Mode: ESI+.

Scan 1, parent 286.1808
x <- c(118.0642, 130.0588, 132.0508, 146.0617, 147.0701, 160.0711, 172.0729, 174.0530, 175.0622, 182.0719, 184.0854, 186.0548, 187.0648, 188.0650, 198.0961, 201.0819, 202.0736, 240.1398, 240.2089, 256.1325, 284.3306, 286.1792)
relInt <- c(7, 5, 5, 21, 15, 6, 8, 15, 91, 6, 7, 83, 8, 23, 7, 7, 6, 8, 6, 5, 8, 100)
label <- c("C8H8N+", NA, NA, "C9H8NO+", NA, NA, NA, "C10H8NO2+", NA, NA, NA, "C11H8NO2+", NA, NA, NA, NA, NA, "C16H18NO+", NA, "C16H18NO2+", NA, "C18H24NO2+ (precursor)")
Identity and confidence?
Ion C18H24NO2+, likely [M+H]+ of C18H23NO2; structure open. Confidence 0.89. RT = 372 s.
Chance of each structure for C18H23NO2 [M+H]+: 0.30 1-hydroxy-2-(non-1-en-1-yl)quinolin-4-one, CCCCCCCC=Cc1cc(=O)c2ccccc2n1O | 0.12 CCCCCCCC=Cc1[nH]c2ccccc2c(=O)c1O (in silico) | 0.58 other

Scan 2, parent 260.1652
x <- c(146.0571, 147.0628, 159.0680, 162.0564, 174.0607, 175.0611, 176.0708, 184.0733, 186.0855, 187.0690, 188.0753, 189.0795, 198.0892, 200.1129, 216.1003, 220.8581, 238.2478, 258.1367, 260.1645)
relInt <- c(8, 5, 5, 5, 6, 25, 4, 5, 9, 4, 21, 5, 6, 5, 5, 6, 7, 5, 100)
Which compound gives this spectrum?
Tentatively 2-heptyl-3-hydroxy-4(1H)-Quinolone, CCCCCCCc1nc2ccccc2c(O)c1O or a related isomer (C16H21NO2, [M+H]+). RT = 374 s

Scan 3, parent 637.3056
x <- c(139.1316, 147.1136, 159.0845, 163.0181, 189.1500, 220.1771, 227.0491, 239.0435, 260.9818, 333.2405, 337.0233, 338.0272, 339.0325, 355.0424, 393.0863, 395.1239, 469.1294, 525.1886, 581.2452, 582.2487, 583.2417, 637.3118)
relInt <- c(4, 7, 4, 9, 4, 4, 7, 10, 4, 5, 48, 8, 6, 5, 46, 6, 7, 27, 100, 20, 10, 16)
label <- c(NA, NA, NA, NA, NA, NA, NA, "C4H17O7P2+", NA, "C21H33O3+", NA, NA, NA, NA, "C15H23O8P2+", NA, NA, NA, "C29H43O8P2+", NA, NA, "C33H51O8P2+ (precursor)")
Identity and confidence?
Best ion formula, uncertain: C33H51O8P2+. Confidence 0.58. RT = 376 s.
Chance of each structure for C33H50O8P2 [M+H]+: 0.47 CC(C)(C)c1ccc(OP2(=O)OCC3(CO2)COP(=O)(Oc2ccc(C(C)(C)C)cc2C(C)(C)C)OC3)c(C(C)(C)C)c1 | 0.53 other

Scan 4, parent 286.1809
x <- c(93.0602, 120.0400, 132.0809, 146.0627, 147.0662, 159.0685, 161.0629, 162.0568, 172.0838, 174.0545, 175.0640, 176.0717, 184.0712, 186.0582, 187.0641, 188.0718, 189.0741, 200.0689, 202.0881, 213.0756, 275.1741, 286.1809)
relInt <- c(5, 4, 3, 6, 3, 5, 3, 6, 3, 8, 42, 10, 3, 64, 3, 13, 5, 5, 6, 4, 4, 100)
label <- c(NA, NA, "C9H10N+", NA, NA, NA, NA, "C9H8NO2+", NA, "C10H8NO2+", NA, "C10H10NO2+", NA, NA, NA, "C11H10NO2+", NA, "C12H10NO2+", "C12H12NO2+", NA, NA, "C18H24NO2+ (precursor)")
What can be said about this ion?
Ion C18H24NO2+, likely [M+H]+ of C18H23NO2; structure open. Confidence 0.80. RT = 378 s.
Chance of each structure for C18H23NO2 [M+H]+: 0.21 1-hydroxy-2-(non-1-en-1-yl)quinolin-4-one, CCCCCCCC=Cc1cc(=O)c2ccccc2n1O | 0.06 1-hydroxy-2-[(E)-non-2-enyl]quinolin-4-one, CCCCCCC=CCc1cc(=O)c2ccccc2n1O | 0.03 3-(3-cyclohexylpropyl)-4-hydroxy-1H-quinolin-2-one, O=c1[nH]c2ccccc2c(O)c1CCCC1CCCCC1 | 0.70 other

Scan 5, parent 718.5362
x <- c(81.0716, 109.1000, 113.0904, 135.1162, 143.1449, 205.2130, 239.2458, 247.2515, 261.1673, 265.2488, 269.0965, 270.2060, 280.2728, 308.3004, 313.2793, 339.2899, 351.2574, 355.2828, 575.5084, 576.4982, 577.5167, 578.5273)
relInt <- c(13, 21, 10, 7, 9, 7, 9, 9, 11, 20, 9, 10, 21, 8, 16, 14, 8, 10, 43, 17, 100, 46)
label <- c("C6H9+", "C8H13+", NA, "C10H15+", "C9H19O+", NA, NA, NA, "C13H25O5+", NA, NA, "C15H28NO3+", NA, NA, NA, "C21H39O3+", NA, "C21H39O4+", "C37H67O4+", "C36H66NO4+", "C37H69O4+", "C33H73NO4P+")
Identity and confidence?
Ion C39H77NO8P+, likely [M+H]+ of C39H76NO8P; structure open. Confidence 0.98. RT = 378 s

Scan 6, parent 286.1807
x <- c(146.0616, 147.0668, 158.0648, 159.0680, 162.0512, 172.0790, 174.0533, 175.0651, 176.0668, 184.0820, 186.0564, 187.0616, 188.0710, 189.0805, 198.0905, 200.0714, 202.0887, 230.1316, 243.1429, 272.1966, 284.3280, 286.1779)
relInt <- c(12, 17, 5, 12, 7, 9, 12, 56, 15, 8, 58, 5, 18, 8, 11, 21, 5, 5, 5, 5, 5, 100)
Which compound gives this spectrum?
Reads as calcium adduct ion (CaC15H29NNa+). Confidence 0.79. RT = 380 s

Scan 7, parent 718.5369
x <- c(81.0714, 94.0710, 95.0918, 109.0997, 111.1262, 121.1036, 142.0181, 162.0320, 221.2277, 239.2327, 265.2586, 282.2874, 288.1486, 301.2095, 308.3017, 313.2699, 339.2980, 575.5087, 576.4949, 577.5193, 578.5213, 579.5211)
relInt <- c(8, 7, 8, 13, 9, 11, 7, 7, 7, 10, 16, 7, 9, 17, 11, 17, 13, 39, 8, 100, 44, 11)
label <- c("C6H9+", NA, NA, "C8H13+", NA, NA, NA, NA, "C16H29+", NA, NA, NA, NA, NA, NA, "C19H37O3+", NA, "C37H67O4+", NA, "C37H69O4+", NA, NA)
What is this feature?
Likely the lipid PE 34:1 (C39H76NO8P, [M+H]+). Confidence 0.75. RT = 380 s

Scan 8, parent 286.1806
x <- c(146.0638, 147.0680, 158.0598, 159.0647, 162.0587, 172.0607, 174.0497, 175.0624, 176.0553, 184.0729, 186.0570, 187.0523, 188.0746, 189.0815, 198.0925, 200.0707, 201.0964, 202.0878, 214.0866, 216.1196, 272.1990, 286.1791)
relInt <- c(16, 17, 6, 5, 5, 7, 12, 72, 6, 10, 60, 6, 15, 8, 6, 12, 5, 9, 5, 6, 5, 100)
label <- c(NA, NA, "C10H8NO+", NA, NA, NA, NA, NA, NA, NA, "C11H8NO2+", NA, NA, NA, "C13H12NO+", "C12H10NO2+", NA, "C12H12NO2+", "C13H12NO2+", NA, NA, "C18H24NO2+ (precursor)")
Identity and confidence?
Ion C18H24NO2+, likely [M+H]+ of C18H23NO2; structure open. Confidence 0.84. RT = 382 s.
Chance of each structure for C18H23NO2 [M+H]+: 0.21 1-hydroxy-2-(non-1-en-1-yl)quinolin-4-one, CCCCCCCC=Cc1cc(=O)c2ccccc2n1O | 0.04 1-hydroxy-2-[(E)-non-2-enyl]quinolin-4-one, CCCCCCC=CCc1cc(=O)c2ccccc2n1O | 0.03 3-(3-cyclohexylpropyl)-4-hydroxy-1H-quinolin-2-one, O=c1[nH]c2ccccc2c(O)c1CCCC1CCCCC1 | 0.72 other

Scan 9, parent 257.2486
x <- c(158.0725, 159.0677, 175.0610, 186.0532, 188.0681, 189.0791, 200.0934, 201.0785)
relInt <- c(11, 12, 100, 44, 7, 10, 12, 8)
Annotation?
Best ion formula, uncertain: C16H33O2+. This scan alone may not settle the call. Much of the strong signal is not assigned to this ion. RT = 384 s

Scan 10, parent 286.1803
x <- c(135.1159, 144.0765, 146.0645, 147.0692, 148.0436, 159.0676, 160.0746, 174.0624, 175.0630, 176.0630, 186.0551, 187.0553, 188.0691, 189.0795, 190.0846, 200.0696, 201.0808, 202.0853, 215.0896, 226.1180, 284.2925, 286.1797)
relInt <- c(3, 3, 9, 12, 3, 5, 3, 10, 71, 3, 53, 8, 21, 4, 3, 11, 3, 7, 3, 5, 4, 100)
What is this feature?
Reads as calcium adduct ion (CaC15H29NNa+). Confidence 0.79. RT = 388 s

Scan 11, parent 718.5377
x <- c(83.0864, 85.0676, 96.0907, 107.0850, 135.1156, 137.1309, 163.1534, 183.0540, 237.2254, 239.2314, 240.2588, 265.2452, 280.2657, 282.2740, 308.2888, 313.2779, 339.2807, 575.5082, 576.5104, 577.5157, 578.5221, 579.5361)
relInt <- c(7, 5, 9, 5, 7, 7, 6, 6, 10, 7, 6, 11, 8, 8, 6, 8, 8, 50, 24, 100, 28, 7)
label <- c("C6H11+", NA, NA, "C8H11+", "C10H15+", "C10H17+", NA, NA, NA, NA, NA, NA, "C18H34NO+", NA, NA, NA, NA, "C37H67O4+", NA, "C37H69O4+", "C33H73NO4P+", "C37H71O4+")
Which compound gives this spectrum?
Best ion formula, uncertain: C39H77NO8P+. This scan alone may not settle the call. Confidence 0.73. RT = 391 s

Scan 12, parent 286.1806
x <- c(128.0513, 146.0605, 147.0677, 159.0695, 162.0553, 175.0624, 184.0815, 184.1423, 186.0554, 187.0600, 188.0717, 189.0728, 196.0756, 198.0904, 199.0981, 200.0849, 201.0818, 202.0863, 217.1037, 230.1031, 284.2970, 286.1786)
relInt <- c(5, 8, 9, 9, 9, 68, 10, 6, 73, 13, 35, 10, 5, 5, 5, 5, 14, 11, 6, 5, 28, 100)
label <- c("C9H6N+", "C9H8NO+", NA, NA, "C9H8NO2+", NA, NA, NA, "C11H8NO2+", NA, "C11H10NO2+", NA, NA, "C13H12NO+", NA, NA, NA, "C12H12NO2+", NA, NA, NA, "C18H24NO2+ (precursor)")
What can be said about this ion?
Ion C18H24NO2+, likely [M+H]+ of C18H23NO2; structure open. Confidence 0.80. RT = 397 s.
Chance of each structure for C18H23NO2 [M+H]+: 0.21 1-hydroxy-2-(non-1-en-1-yl)quinolin-4-one, CCCCCCCC=Cc1cc(=O)c2ccccc2n1O | 0.03 1-hydroxy-2-[(E)-non-2-enyl]quinolin-4-one, CCCCCCC=CCc1cc(=O)c2ccccc2n1O | 0.76 other

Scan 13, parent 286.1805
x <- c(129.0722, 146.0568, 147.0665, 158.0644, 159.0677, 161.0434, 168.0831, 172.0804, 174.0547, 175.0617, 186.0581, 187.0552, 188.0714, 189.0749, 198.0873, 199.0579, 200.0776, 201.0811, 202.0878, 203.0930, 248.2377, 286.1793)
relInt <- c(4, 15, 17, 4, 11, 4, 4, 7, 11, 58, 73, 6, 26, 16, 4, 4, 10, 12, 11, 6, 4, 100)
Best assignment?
Reads as calcium adduct ion (CaC15H29NNa+). Confidence 0.79. RT = 399 s

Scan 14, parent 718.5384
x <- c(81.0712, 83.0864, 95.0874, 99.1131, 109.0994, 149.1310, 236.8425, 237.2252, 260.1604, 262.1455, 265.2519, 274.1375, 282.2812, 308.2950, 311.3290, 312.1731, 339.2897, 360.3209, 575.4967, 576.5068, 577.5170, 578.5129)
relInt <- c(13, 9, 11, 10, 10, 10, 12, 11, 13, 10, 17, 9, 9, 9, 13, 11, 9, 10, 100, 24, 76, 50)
label <- c("C6H9+", "C6H11+", "C7H11+", NA, "C8H13+", "C11H17+", NA, NA, NA, "C15H20NO3+", "C18H33O+", NA, "C18H36NO+", "C20H38NO+", "C21H43O+", NA, "C21H39O3+", NA, NA, "C33H71NO4P+", "C37H69O4+", "C36H68NO4+")
What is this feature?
Likely the lipid PE 34:1 (C39H76NO8P, [M+H]+). Confidence 0.75. RT = 399 s

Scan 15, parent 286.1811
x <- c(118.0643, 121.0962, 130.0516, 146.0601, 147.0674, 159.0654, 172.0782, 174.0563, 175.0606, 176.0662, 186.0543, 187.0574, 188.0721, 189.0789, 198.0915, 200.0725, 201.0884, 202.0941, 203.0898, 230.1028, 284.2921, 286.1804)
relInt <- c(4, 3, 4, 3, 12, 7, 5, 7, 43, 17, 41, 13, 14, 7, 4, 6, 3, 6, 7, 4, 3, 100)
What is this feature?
Ion C18H24NO2+, likely [M+H]+ of C18H23NO2; structure open. RT = 401 s

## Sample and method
Species: Pseudomonas aeruginosa
Instrument: microTOF LC
Extract: ethyl acetate/methanol
Genotype: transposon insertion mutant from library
Strain: PA14
Dataset: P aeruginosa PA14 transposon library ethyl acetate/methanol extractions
Tags: proteomics
MassIVE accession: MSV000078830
